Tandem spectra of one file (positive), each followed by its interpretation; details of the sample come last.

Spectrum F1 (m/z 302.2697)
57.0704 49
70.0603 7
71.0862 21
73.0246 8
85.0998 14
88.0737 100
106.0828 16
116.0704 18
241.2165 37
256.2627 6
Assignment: Ion formula C17H36NO3+; adduct and structure open. This scan alone may not settle the call. RT = 1547 s

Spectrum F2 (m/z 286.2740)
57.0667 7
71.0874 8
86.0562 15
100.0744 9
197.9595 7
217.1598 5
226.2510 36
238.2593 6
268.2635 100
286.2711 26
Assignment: Losses from the precursor: C2H4O2 to 226.2510. Likely formula C17H35NO2 ([M+H]+, ion C17H36NO2+). This scan alone may not settle the call. Estimated probability 0.81. RT = 1547 s

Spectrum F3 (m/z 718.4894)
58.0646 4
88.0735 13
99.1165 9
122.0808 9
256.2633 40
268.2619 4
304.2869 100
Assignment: Small ions: 122.0808 C4H12NO3+, 99.1165 C7H15+. No formula scored well. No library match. RT = 1553 s

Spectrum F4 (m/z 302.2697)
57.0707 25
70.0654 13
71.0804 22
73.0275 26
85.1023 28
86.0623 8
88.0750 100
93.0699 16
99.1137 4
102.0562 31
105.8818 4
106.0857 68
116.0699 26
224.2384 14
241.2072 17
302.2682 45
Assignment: Likely formula C17H35NO3 ([M+H]+, ion C17H36NO3+). This scan alone may not settle the call. Estimated probability 0.82. RT = 1559 s.
Structure candidates for C17H35NO3 [M+H]+, most likely first: CCCCCCCCCCCCCNC(C(=O)O)C(C)O, p=0.13 | N,N-bis(2-hydroxyethyl)tridecanamide, CCCCCCCCCCCCC(=O)N(CCO)CCO, p=0.05 | other, p=0.82

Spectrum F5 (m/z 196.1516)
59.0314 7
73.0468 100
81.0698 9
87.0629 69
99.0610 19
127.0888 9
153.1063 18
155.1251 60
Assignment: Likely siloxane background ion. Estimated probability 0.95. RT = 1559 s

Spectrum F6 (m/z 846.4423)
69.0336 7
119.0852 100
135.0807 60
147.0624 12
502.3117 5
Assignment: Small ions: 135.0807 C9H11O+, 119.0852 C9H11+, 69.0336 C4H5O+. No formula scored well. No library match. RT = 1564 s

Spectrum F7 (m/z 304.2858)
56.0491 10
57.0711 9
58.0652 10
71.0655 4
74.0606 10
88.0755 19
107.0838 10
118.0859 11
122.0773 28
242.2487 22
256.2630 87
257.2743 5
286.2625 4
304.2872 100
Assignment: Small ions: 118.0859 C5H12NO2+, 88.0755 C4H10NO+, 56.0491 C3H6N+. No formula scored well. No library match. RT = 1565 s

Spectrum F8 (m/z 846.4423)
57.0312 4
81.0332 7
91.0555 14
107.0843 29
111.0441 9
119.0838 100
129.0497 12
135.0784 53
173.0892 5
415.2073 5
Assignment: Small ions: 111.0441 C6H7O2+, 107.0843 C8H11+. No formula scored well. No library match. RT = 1566 s

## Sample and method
Sample origin: Vibrio cholerae
Acquired on: 6530A Q-TOF LC/MS
Strain: O1 El Tor A1552 smooth variant
Medium: Lysogeny Broth
Dataset: Vibrio cholerae in planktonic and biofilm growth modes exposed to Ag nanoparticles
Tags: vibrio cholerae, silver nanoparticles, planktonic, biofilm
Accession: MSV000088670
